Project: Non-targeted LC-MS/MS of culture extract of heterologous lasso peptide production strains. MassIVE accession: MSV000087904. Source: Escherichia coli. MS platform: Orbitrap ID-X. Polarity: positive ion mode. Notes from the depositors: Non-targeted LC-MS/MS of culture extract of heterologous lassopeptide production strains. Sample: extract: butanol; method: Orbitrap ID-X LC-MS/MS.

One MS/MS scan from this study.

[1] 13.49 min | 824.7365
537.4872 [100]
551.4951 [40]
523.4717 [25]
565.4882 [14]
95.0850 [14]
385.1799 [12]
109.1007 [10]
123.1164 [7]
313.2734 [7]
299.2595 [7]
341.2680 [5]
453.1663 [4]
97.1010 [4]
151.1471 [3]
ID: Best ion formula, uncertain: C50H98NO7+.
Assigned peaks: 95.0850: C7H11+; 109.1007: C8H13+; 123.1164: C9H15+; 313.2734: C19H37O3+; 341.2680: C20H37O4+; 523.4717: C33H63O4+; 537.4872: C34H65O4+
